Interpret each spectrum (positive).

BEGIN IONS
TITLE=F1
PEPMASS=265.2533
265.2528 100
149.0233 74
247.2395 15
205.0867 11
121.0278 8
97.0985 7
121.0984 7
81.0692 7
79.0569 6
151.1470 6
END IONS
Tentative composition C18H33O+. Possibly formed in the source. Eluted at 173 s.

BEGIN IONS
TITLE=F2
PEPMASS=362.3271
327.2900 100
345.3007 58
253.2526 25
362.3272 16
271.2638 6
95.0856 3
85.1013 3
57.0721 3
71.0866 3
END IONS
Probably MG 17:0, C20H40O4, as [M+NH4]+. Estimated probability 0.83. Eluted at 189 s.
Peak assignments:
- 253.2526 C17H33O+
- 271.2638 C17H35O2+ (C3H9NO2 lost)
- 327.2900 C20H39O3+ (H2O + NH3 lost)
- 345.3007 C20H41O4+ (NH3 lost)
- 362.3272 C20H44NO4+ (precursor)

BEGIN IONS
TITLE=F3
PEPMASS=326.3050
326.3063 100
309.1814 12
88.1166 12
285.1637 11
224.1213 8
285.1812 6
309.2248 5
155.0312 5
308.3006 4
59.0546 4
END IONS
Tentative composition C20H40NO2+. Eluted at 173 s.

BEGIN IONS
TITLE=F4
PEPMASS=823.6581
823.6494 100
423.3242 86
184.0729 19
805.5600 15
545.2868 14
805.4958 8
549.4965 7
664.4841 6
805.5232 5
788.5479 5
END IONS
Tentative composition C54H88NaO4+. A better scan would help confirm this. Estimated probability 0.80. Eluted at 229 s.
Peak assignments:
- 184.0729 C9H12O4+•
- 549.4965 C37H66NaO+
- 823.6494 C54H88NaO4+ (precursor)

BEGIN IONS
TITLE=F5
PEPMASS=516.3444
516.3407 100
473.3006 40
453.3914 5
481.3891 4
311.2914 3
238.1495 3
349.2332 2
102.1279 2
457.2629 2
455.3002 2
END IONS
Tentative composition C25H52NNaO6P+. A better scan would help confirm this. Estimated probability 0.72. Eluted at 228 s.
Peak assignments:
- 102.1279 C6H16N+
- 473.3006 C23H47NaO6P+ (C2H5N lost)
- 516.3407 C25H52NNaO6P+ (precursor)

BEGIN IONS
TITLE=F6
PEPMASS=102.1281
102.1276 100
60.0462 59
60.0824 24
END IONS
Tentative composition C6H16N+. Eluted at 178 s.

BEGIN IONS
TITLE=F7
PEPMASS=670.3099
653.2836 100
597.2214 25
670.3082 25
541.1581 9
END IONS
Precursor loses NH3 to 653.2836. Ranked ion formulas (unconfirmed): C32H48NO14+ (100% of fragment height); C38H44N3O8+ (100% of fragment height). Eluted at 223 s.

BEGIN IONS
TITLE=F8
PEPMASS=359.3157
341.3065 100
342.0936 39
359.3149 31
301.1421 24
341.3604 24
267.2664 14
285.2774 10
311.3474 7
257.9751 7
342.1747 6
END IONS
Probably MG 18:0, C21H42O4, as [M+H]+. Estimated probability 0.74. Eluted at 222 s.
Peak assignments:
- 267.2664 C18H35O+ (C3H8O3 lost)
- 285.2774 C18H37O2+ (C3H6O2 lost)
- 341.3065 C21H41O3+ (H2O lost)
- 359.3149 C21H43O4+ (precursor)

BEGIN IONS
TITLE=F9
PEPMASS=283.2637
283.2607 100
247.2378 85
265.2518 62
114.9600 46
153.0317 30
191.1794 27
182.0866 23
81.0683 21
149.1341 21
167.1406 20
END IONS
Precursor loses H2O to 265.2518. Eluted at 186 s.

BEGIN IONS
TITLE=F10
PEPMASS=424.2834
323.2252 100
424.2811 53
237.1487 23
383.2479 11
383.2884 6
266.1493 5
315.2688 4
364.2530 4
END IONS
Ranked ion formulas (unconfirmed): C27H38NO3+ (63% of fragment height). The first would be C27H37NO3 as [M+H]+. Assuming C27H38NO3+: fragment formulas: 315.2688 C22H35O+, 237.1487 C14H21O3+. Eluted at 195 s.

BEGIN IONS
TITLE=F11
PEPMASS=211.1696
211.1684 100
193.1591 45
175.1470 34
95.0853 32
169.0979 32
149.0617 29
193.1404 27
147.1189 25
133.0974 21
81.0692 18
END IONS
The ion is C13H23O2+. Eluted at 199 s.

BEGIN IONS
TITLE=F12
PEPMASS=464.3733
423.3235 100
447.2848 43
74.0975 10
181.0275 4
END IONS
Tentative composition C28H50NO4+. A better scan would help confirm this. Much of the strong signal is not assigned to this ion. Eluted at 223 s.

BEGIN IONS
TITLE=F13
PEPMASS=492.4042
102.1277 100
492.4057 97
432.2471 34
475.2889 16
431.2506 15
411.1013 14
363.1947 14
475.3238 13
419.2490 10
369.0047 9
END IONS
Tentative composition C30H54NO4+. A better scan would help confirm this. Eluted at 205 s.

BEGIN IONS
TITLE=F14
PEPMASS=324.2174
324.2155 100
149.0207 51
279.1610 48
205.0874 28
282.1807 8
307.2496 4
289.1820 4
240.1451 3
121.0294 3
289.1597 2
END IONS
Tentative composition C18H30NO4+. A better scan would help confirm this. Eluted at 179 s.

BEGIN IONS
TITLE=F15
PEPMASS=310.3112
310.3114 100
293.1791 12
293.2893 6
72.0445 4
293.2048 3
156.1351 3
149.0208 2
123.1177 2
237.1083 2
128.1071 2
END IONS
Tentative composition C20H40NO+. A better scan would help confirm this. Eluted at 214 s.

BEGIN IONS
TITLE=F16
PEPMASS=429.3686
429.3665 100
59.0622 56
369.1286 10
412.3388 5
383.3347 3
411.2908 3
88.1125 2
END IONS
The ion is C24H49N2O4+. Another ion of the same compound would help confirm this. Eluted at 204 s.

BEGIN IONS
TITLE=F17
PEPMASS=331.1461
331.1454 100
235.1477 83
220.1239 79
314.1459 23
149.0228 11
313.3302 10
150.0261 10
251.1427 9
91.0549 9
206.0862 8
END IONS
Small ions: 91.0549 C7H7+. Ranked ion formulas (unconfirmed): C18H23N2O2S+ (69% of fragment height). Eluted at 145 s.

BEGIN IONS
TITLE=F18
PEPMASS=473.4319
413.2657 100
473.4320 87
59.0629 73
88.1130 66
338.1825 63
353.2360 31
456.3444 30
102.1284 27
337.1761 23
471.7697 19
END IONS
Small ions: 102.1284 C6H16N+, 88.1130 C5H14N+. Eluted at 203 s.

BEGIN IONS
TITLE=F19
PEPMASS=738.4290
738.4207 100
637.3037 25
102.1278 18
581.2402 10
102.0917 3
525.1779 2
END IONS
Small ions: 102.1278 C6H16N+. Ranked ion formulas (unconfirmed): C35H64NO15+ (92% of fragment height). Eluted at 154 s.

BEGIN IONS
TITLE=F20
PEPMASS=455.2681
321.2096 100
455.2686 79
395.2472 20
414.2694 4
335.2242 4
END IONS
Precursor loses C2H4O2 to 395.2472. Ranked ion formulas (unconfirmed): C30H35N2O2+ (94% of fragment height). Eluted at 176 s.

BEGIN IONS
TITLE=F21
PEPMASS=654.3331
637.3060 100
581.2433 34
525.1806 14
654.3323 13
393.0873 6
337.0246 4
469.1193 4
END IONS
Tentatively CC(C)(C)c1ccc(OP2(=O)OCC3(CO2)COP(=O)(Oc2ccc(C(C)(C)C)cc2C(C)(C)C)OC3)c(C(C)(C)C)c1 (C33H50O8P2, [M+NH4]+). Estimated probability 0.63. Eluted at 152 s.
Peak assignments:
- 393.0873 C15H23O8P2+
- 525.1806 C25H35O8P2+
- 581.2433 C29H43O8P2+ (C4H11N lost)
- 637.3060 C33H51O8P2+ (NH3 lost)
- 654.3323 C33H54NO8P2+ (precursor)
Chance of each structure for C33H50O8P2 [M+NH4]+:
- CC(C)(C)c1ccc(OP2(=O)OCC3(CO2)COP(=O)(Oc2ccc(C(C)(C)C)cc2C(C)(C)C)OC3)c(C(C)(C)C)c1 (0.63)
- none of these (0.37)

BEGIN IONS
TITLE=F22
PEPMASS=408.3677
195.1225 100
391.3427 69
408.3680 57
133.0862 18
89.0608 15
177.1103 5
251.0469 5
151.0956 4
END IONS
[M+NH4]+ of C22H46O5; a weak lead is 2-[2-[2-(2-tetradecoxyethoxy)ethoxy]ethoxy]ethanol, CCCCCCCCCCCCCCOCCOCCOCCOCCO or something close to it. Likely class: Organooxygen compounds. Estimated probability 0.51. Eluted at 155 s.
Peak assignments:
- 195.1225 C8H19O5+
- 391.3427 C22H47O5+ (NH3 lost)
- 408.3680 C22H50NO5+ (precursor)
Chance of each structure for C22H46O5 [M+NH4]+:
- 2-[2-[2-(2-tetradecoxyethoxy)ethoxy]ethoxy]ethanol, CCCCCCCCCCCCCCOCCOCCOCCOCCO (0.51)
- none of these (0.49)

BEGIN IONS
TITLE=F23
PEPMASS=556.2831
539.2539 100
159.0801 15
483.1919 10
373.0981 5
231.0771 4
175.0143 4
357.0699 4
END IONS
Precursor loses NH3 to 539.2539. Ranked ion formulas (unconfirmed): C30H39FN3O6+ (92% of fragment height). Assuming C30H39FN3O6+: assigned ions: 539.2539 C30H36FN2O6+, 483.1919 C26H28FN2O6+, 159.0801 C11H11O+. Eluted at 177 s.

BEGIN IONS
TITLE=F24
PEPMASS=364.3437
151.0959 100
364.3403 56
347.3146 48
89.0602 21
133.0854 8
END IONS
Likely 2-[2-(2-tetradecoxyethoxy)ethoxy]ethanol, CCCCCCCCCCCCCCOCCOCCOCCO or a close isomer (C20H42O4, [M+NH4]+). Likely class: Organooxygen compounds. Estimated probability 0.72. Eluted at 163 s.
Peak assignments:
- 151.0959 C6H15O4+
- 347.3146 C20H43O4+ (NH3 lost)
- 364.3403 C20H46NO4+ (precursor)
Chance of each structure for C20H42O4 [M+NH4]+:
- 2-[2-(2-tetradecoxyethoxy)ethoxy]ethanol, CCCCCCCCCCCCCCOCCOCCOCCO (0.72)
- none of these (0.28)

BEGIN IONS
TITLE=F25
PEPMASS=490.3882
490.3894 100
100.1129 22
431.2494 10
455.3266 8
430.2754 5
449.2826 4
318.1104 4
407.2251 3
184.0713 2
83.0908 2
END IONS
Tentative composition C30H52NO4+. A better scan would help confirm this. Eluted at 208 s.

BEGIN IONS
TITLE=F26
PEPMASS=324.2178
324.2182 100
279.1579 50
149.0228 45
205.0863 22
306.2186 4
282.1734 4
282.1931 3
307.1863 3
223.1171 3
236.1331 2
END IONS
Tentative composition C18H30NO4+. The call may need more than this one scan. Estimated probability 0.54. Eluted at 204 s.
Peak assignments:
- 149.0228 C8H5O3+
- 279.1579 C16H23O4+ (C2H7N lost)
- 324.2182 C18H30NO4+ (precursor)
Chance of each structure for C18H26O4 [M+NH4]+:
- Dipentyl phthalate, CCCCCOC(=O)c1ccccc1C(=O)OCCCCC (0.17)
- none of these (0.83)

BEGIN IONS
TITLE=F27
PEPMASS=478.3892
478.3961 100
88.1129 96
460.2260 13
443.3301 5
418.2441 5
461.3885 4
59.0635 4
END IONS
Small ions: 88.1129 C5H14N+. Ranked ion formulas (unconfirmed): C29H52NO4+ (57% of fragment height). Eluted at 182 s.

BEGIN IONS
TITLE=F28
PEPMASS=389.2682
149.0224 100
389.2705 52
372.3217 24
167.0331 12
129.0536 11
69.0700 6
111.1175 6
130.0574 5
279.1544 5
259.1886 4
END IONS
[M+H]+ of C24H36O4; a weak lead is 2-O-(2-cyclohexylethyl) 1-O-octyl benzene-1,2-dicarboxylate, CCCCCCCCOC(=O)c1ccccc1C(=O)OCCC1CCCCC1 or something close to it. Likely class: Benzene and substituted derivatives. Estimated probability 0.51. Eluted at 215 s.
Peak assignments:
- 69.0700 C5H9+
- 111.1175 C8H15+
- 129.0536 C6H9O3+
- 149.0224 C8H5O3+
- 167.0331 C8H7O4+
- 259.1886 C14H27O4+
- 389.2705 C24H37O4+ (precursor)
Chance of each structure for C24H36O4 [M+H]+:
- 2-O-(2-cyclohexylethyl) 1-O-octyl benzene-1,2-dicarboxylate, CCCCCCCCOC(=O)c1ccccc1C(=O)OCCC1CCCCC1 (0.14)
- 2-[(E)-hexadec-7-enoxy]carbonylbenzoic acid, CCCCCCCCC=CCCCCCCOC(=O)c1ccccc1C(=O)O (0.11)
- none of these (0.75)

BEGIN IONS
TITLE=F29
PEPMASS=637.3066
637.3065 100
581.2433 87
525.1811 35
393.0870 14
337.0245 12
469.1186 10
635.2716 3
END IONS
Tentative composition C33H51O8P2+. Another ion of the same compound would help confirm this. Estimated probability 0.76. Eluted at 160 s.
Peak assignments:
- 393.0870 C15H23O8P2+
- 469.1186 C21H27O8P2+
- 525.1811 C25H35O8P2+
- 581.2433 C29H43O8P2+ (C4H8 lost)
- 637.3065 C33H51O8P2+ (precursor)

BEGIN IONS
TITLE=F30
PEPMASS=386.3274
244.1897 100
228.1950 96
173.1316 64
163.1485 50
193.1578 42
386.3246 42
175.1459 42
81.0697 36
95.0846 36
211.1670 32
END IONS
Ranked ion formulas (unconfirmed): C22H44NO4+ (77% of fragment height). Assuming C22H44NO4+: assigned ions: 244.1897 C13H26NO3+, 228.1950 C13H26NO2+, 193.1578 C13H21O+, 173.1316 C13H17+, 163.1485 C12H19+, 95.0846 C7H11+, 81.0697 C6H9+. Eluted at 197 s.

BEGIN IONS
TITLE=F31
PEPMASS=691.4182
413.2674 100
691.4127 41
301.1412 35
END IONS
The ion is C40H60NaO8+. A better scan would help confirm this. Estimated probability 0.91. Eluted at 208 s.

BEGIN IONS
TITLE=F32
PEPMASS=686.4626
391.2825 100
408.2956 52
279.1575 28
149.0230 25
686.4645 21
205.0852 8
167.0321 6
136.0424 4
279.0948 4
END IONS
Tentative composition C40H64NO8+. Another ion of the same compound would help confirm this. Estimated probability 0.81. Eluted at 203 s.
Peak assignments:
- 149.0230 C8H5O3+
- 205.0852 C12H13O3+
- 279.1575 C16H23O4+
- 391.2825 C24H39O4+
- 408.2956 C20H42NO7+
- 686.4645 C40H64NO8+ (precursor)

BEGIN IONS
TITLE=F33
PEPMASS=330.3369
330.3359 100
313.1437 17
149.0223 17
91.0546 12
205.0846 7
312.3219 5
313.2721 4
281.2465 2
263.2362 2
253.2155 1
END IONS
Tentative composition C20H44NO2+. Eluted at 145 s.

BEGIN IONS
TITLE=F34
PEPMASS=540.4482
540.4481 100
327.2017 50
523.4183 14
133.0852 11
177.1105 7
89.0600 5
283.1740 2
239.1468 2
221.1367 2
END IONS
Ion C28H62NO8+, likely [M+NH4]+ of C28H58O8; structure open. Estimated probability 0.87. Eluted at 146 s.
Peak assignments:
- 327.2017 C14H31O8+
- 523.4183 C28H59O8+ (NH3 lost)
- 540.4481 C28H62NO8+ (precursor)
Chance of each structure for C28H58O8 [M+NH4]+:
- CCCCCCCCCCCCCCOCCOCCOCCOCCOCCOCCOCCO (0.26)
- CCCCCCCCCCCCC(C)OCCOCCOCCOCCOCCOCCOCCO (in silico) (0.06)
- none of these (0.68)

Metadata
Source: Homo sapiens
Genotype: GCKR knockdown (shRNA)
Treatment: BSA-oleate
Strain: HuH-7_Lok
Material: HuH-7_Lok liver cell line cells
Dose: 200 µM oleate for 24 h
Medium: delipidated serum DMEM
Data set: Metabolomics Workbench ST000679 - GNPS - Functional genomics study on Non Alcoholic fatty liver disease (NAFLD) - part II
